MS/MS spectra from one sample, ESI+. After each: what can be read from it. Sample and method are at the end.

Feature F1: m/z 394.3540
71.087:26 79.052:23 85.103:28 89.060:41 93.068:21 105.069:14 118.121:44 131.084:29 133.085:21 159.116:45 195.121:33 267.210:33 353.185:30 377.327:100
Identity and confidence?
Ion formula probably C21H48NO5+. This scan alone may not settle the call. Confidence 0.73. Elutes at 475 s.
Possible structures for C21H44O5 [M+NH4]+ (probability): 0.24 2-[2-[2-(2-tridecoxyethoxy)ethoxy]ethoxy]ethanol, CCCCCCCCCCCCCOCCOCCOCCOCCO; 0.04 2-[2-[2-[2-(11-methyldodecoxy)ethoxy]ethoxy]ethoxy]ethanol, CC(C)CCCCCCCCCCOCCOCCOCCOCCO; 0.72 something else
Peaks: m/z 377.327 C21H45O5+ (loss of NH3); m/z 195.121 C8H19O5+ (loss of C13H29N); m/z 159.116 C12H15+; m/z 105.069 C8H9+; m/z 93.068 C7H9+; m/z 71.087 C5H11+

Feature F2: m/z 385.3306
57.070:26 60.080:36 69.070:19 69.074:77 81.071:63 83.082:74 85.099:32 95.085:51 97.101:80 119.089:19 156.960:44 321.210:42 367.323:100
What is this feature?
A weak lead: MG 20:1, C23H44O4, [M+H]+. Confidence 0.59. Elutes at 477 s.
Peaks: m/z 367.323 C23H43O3+ (loss of H2O); m/z 97.101 C7H13+; m/z 95.085 C7H11+; m/z 81.071 C6H9+; m/z 69.070 C5H9+; m/z 57.070 C4H9+

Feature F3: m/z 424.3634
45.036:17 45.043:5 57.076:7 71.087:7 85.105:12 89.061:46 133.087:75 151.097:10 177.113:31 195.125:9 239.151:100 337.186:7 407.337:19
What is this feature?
[M+NH4]+ of C22H46O6; probably Laureth-5, CCCCCCCCCCCCOCCOCCOCCOCCOCCO or a near isomer. Likely class: Organooxygen compounds. Confidence 0.74. Elutes at 477 s.
Possible structures for C22H46O6 [M+NH4]+ (probability): 0.47 Laureth-5, CCCCCCCCCCCCOCCOCCOCCOCCOCCO; 0.17 CCCCCCCCCCC(C)OCCOCCOCCOCCOCCO; 0.09 CCCCCCCCCC(CC)OCCOCCOCCOCCOCCO; 0.04 CCCCCCCC(CCCC)OCCOCCOCCOCCOCCO; 0.23 something else
Peaks: m/z 407.337 C22H47O6+ (loss of NH3); m/z 239.151 C10H23O6+ (loss of C12H27N); m/z 151.097 C6H15O4+

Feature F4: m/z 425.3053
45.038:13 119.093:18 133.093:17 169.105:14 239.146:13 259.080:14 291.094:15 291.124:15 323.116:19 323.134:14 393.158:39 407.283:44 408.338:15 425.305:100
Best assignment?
Ion formula probably C28H41O3+. This ion alone may not settle the call. Much of the strong signal is not assigned to this ion. Elutes at 478 s.

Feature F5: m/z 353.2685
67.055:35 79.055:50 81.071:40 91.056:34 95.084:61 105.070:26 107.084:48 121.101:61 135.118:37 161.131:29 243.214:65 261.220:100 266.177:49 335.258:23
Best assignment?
A weak lead: MG 18:3, C21H36O4, [M+H]+. Confidence 0.56. Elutes at 478 s.
Peaks: m/z 335.258 C21H35O3+ (loss of H2O); m/z 261.220 C18H29O+ (loss of C3H8O3); m/z 161.131 C12H17+ (loss of C9H20O4); m/z 135.118 C10H15+; m/z 121.101 C9H13+; m/z 105.070 C8H9+; m/z 95.084 C7H11+; m/z 81.071 C6H9+; m/z 79.055 C6H7+; m/z 67.055 C5H7+

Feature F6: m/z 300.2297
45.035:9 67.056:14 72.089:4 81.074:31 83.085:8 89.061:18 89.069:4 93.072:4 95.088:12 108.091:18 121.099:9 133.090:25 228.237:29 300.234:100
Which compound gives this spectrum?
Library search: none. No confident formula. By mass alone: 89.061 C4H9O2+, 83.085 C6H11+, 67.056 C5H7+. Often a marker: 89.061 (polyethylene glycol unit); isomers are possible. Elutes at 479 s.

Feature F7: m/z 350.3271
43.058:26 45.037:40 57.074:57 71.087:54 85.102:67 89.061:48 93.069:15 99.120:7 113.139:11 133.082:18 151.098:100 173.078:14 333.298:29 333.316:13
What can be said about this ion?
[M+NH4]+ of C19H40O4; a weak lead is 2-[2-(2-tridecoxyethoxy)ethoxy]ethanol, CCCCCCCCCCCCCOCCOCCOCCO or something close to it. This scan alone may not settle the call. Confidence 0.51. Elutes at 480 s.
Possible structures for C19H40O4 [M+NH4]+ (probability): 0.31 2-[2-(2-tridecoxyethoxy)ethoxy]ethanol, CCCCCCCCCCCCCOCCOCCOCCO; 0.04 2-[2-[2-(11-methyldodecoxy)ethoxy]ethoxy]ethanol, CC(C)CCCCCCCCCCOCCOCCOCCO; 0.65 something else
Peaks: m/z 333.298 C19H41O4+ (loss of NH3); m/z 151.098 C6H15O4+ (loss of C13H29N); m/z 93.069 C7H9+; m/z 85.102 C6H13+; m/z 71.087 C5H11+

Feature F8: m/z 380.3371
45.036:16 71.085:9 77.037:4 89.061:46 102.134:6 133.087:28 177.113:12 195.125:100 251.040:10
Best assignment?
Ion formula C20H46NO5+; adduct and structure open. Elutes at 480 s.

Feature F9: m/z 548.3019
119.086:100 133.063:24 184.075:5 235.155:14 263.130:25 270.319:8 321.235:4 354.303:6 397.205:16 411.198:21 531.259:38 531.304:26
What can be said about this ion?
Ion formula probably C33H42NO6+. This scan alone may not settle the call. Confidence 0.88. Elutes at 482 s.
Peaks: m/z 263.130 C15H19O4+; m/z 235.155 C11H23O5+; m/z 184.075 C12H10NO+; m/z 119.086 C9H11+

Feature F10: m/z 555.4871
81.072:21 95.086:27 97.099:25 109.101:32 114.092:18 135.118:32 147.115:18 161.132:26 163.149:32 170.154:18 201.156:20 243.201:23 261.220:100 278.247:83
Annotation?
Ion formula probably C36H63N2O2+. Confidence 0.79. Elutes at 482 s.
Peaks: m/z 278.247 C18H32NO+; m/z 261.220 C18H29O+; m/z 170.154 C10H20NO+; m/z 163.149 C12H19+; m/z 161.132 C12H17+; m/z 135.118 C10H15+; m/z 114.092 C6H12NO+; m/z 109.101 C8H13+; m/z 95.086 C7H11+

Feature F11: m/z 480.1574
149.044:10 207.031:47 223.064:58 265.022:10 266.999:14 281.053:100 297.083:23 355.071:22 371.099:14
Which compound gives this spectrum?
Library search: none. No confident formula. Elutes at 484 s.

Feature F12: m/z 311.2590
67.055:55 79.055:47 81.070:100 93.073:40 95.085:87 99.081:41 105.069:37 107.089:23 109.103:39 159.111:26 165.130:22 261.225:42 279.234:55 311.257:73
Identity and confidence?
A weak lead: FA 18:2;O methyl ester, C19H34O3, [M+H]+. Confidence 0.63. Elutes at 484 s.
Peaks: m/z 311.257 C19H35O3+ precursor; m/z 279.234 C18H31O2+ (loss of CH4O); m/z 105.069 C8H9+; m/z 99.081 C6H11O+; m/z 95.085 C7H11+; m/z 81.070 C6H9+; m/z 79.055 C6H7+; m/z 67.055 C5H7+

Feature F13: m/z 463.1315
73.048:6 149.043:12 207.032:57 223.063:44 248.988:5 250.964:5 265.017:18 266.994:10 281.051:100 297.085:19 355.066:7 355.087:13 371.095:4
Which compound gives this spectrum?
Reads as siloxane background ion. Confidence 0.95. Elutes at 484 s.

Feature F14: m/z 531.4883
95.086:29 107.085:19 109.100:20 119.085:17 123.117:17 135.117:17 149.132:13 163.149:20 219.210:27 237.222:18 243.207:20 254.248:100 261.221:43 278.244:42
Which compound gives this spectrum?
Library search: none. No confident formula. By mass alone: 163.149 C12H19+, 135.117 C10H15+, 123.117 C9H15+, 95.086 C7H11+. Elutes at 486 s.

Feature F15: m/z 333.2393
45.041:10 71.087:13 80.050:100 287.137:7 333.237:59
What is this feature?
Ion formula C19H34NaO3+; adduct and structure open. This ion alone may not settle the call. Elutes at 487 s.

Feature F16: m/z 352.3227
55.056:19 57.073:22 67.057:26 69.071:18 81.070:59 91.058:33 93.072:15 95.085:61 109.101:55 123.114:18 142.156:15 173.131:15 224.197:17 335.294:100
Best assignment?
Ion C22H42NO2+, likely [M+NH4]+ of C22H38O2; structure open. Likely class: Fatty Acyls. Confidence 0.87. Elutes at 490 s.
Peaks: m/z 335.294 C22H39O2+ (loss of NH3); m/z 173.131 C13H17+ (loss of C9H25NO2); m/z 109.101 C8H13+; m/z 95.085 C7H11+; m/z 81.070 C6H9+; m/z 69.071 C5H9+; m/z 55.056 C4H7+

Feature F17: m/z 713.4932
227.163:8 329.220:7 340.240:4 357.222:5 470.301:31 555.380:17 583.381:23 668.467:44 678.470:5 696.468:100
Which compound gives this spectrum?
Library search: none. Ranked ion formulas (unconfirmed): C45H65N2O5+ (score 0.09, explains 92%). Mass differences fit NH3 to 696.468. Elutes at 490 s.

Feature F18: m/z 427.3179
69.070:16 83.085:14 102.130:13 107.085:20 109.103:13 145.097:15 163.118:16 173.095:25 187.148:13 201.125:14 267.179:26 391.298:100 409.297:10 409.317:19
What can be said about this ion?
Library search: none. No confident formula. Mass differences fit 2 H2O to 391.298. By mass alone: 83.085 C6H11+, 69.070 C5H9+. Elutes at 491 s.

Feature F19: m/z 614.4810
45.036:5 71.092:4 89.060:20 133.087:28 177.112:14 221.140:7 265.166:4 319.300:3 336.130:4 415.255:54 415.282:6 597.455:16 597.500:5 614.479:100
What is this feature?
Ion C31H68NO10+, likely [M+NH4]+ of C31H64O10; structure open. Confidence 0.80. Elutes at 491 s.
Possible structures for C31H64O10 [M+NH4]+ (probability): 0.05 CCCCCCCCCCCCCOCCOCCOCCOCCOCCOCCOCCOCCOCCO; 0.05 CCCCCCCC(CCCCC)OCCOCCOCCOCCOCCOCCOCCOCCOCCO; 0.03 CCCCCCCCCCCC(C)OCCOCCOCCOCCOCCOCCOCCOCCOCCO (in silico); 0.87 something else
Peaks: m/z 614.479 C31H68NO10+ precursor; m/z 597.455 C31H65O10+ (loss of NH3); m/z 415.255 C18H39O10+ (loss of C13H29N); m/z 319.300 C22H39O+; m/z 265.166 C12H25O6+; m/z 221.140 C10H21O5+; m/z 177.112 C8H17O4+; m/z 133.087 C6H13O3+; m/z 89.060 C4H9O2+

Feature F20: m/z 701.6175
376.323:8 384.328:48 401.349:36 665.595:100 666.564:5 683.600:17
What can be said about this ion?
[M+H]+ of C44H80N2O4; a weak lead is CCCCCCC(O)CCCCCCCCCCC(=O)NCc1cccc(CNC(=O)CCCCCCCCCCC(O)CCCCCC)c1 or something close to it. Likely class: Fatty Acyls. Confidence 0.55. Elutes at 492 s.
Possible structures for C44H80N2O4 [M+H]+ (probability): 0.55 CCCCCCC(O)CCCCCCCCCCC(=O)NCc1cccc(CNC(=O)CCCCCCCCCCC(O)CCCCCC)c1; 0.05 CCCCCCC(O)CCCCCCCCCCC(=O)NCc1ccc(CNC(=O)CCCCCCCCCCC(O)CCCCCC)cc1; 0.40 something else
Peaks: m/z 665.595 C44H77N2O2+ (loss of 2 H2O); m/z 384.328 C26H42NO+; m/z 376.323 C24H42NO2+

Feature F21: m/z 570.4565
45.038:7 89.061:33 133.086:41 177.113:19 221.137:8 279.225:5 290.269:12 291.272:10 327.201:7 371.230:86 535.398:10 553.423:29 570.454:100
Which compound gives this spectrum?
Ion C29H64NO9+, likely [M+NH4]+ of C29H60O9; structure open. Confidence 0.85. Elutes at 493 s.
Possible structures for C29H60O9 [M+NH4]+ (probability): 0.42 CCCCCCCCCCCC(C)OCCOCCOCCOCCOCCOCCOCCOCCO; 0.04 CCCCCCCCCCCCCOCCOCCOCCOCCOCCOCCOCCOCCO; 0.03 CCCCCCCCCCC(CC)OCCOCCOCCOCCOCCOCCOCCOCCO (in silico); 0.51 something else
Peaks: m/z 570.454 C29H64NO9+ precursor; m/z 371.230 C16H35O9+ (loss of C13H29N); m/z 327.201 C14H31O8+; m/z 291.272 C20H35O+; m/z 290.269 C16H36NO3+; m/z 221.137 C10H21O5+; m/z 177.113 C8H17O4+; m/z 133.086 C6H13O3+; m/z 89.061 C4H9O2+

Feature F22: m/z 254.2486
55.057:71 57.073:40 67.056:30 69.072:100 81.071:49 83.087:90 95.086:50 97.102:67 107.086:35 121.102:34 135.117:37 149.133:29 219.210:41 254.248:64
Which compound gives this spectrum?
Ion formula C16H32NO+; adduct and structure open. Confidence 1.00. Elutes at 494 s.
Peaks: m/z 254.248 C16H32NO+ precursor; m/z 219.210 C16H27+ (loss of H2O + NH3); m/z 135.117 C10H15+ (loss of C6H17NO); m/z 121.102 C9H13+ (loss of C7H19NO); m/z 107.086 C8H11+ (loss of C8H21NO); m/z 97.102 C7H13+ (loss of C9H19NO); m/z 95.086 C7H11+ (loss of C9H21NO); m/z 83.087 C6H11+ (loss of C10H21NO); m/z 81.071 C6H9+ (loss of C10H23NO); m/z 67.056 C5H7+ (loss of C11H25NO)

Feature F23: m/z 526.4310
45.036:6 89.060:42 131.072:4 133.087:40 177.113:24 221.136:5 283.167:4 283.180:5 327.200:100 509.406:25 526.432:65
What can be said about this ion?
Ion C27H60NO8+, likely [M+NH4]+ of C27H56O8; structure open. Likely class: Organooxygen compounds. Confidence 0.90. Elutes at 494 s.
Peaks: m/z 526.432 C27H60NO8+ precursor; m/z 509.406 C27H57O8+ (loss of NH3); m/z 327.200 C14H31O8+ (loss of C13H29N); m/z 131.072 C6H11O3+

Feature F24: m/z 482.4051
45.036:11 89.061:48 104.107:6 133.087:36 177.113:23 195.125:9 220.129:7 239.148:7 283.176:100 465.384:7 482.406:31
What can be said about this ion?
Ion C25H56NO7+, likely [M+NH4]+ of C25H52O7; structure open. Confidence 0.79. Elutes at 495 s.
Possible structures for C25H52O7 [M+NH4]+ (probability): 0.13 CCCCCCCCCCCCCOCCOCCOCCOCCOCCOCCO; 0.07 CCCCCCCCCCCC(C)OCCOCCOCCOCCOCCOCCO (in silico); 0.80 something else
Peaks: m/z 482.406 C25H56NO7+ precursor; m/z 465.384 C25H53O7+ (loss of NH3); m/z 283.176 C12H27O7+ (loss of C13H29N); m/z 239.148 C10H23O6+; m/z 195.125 C8H19O5+

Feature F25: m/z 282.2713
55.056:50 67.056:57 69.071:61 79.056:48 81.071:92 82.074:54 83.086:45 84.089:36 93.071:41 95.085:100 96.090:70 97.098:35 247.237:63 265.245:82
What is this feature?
Ion formula probably C18H34NO+. The selected precursor is its M+2 isotope peak. Elutes at 496 s.

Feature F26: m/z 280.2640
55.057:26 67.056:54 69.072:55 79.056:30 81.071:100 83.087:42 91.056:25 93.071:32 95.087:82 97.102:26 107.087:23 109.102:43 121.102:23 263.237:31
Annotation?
Ion formula C18H34NO+; adduct and structure open. Confidence 1.00. Elutes at 497 s.
Peaks: m/z 263.237 C18H31O+ (loss of NH3); m/z 121.102 C9H13+ (loss of C9H21NO); m/z 109.102 C8H13+ (loss of C10H21NO); m/z 107.087 C8H11+ (loss of C10H23NO); m/z 97.102 C7H13+ (loss of C11H21NO); m/z 95.087 C7H11+ (loss of C11H23NO); m/z 93.071 C7H9+ (loss of C11H25NO); m/z 91.056 C7H7+ (loss of C11H27NO); m/z 83.087 C6H11+ (loss of C12H23NO); m/z 81.071 C6H9+ (loss of C12H25NO); m/z 79.056 C6H7+

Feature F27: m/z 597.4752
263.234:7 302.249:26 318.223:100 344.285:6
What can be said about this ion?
Ion formula C36H66KN2O2+; adduct and structure open. This ion alone may not settle the call. Elutes at 497 s.

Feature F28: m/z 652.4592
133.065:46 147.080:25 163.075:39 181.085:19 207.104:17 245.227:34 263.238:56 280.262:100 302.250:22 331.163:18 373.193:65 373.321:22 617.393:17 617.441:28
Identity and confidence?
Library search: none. No confident formula. Elutes at 502 s.

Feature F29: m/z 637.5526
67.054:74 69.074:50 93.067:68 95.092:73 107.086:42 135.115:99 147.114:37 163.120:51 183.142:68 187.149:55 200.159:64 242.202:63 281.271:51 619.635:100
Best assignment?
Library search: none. No confident formula. Elutes at 504 s.

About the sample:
Source given for the study: unidentified soil organisms
Acquired on: TripleTOF 5600
Run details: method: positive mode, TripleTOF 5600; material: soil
Dataset: Nitrogen deposition soil samples
Accession: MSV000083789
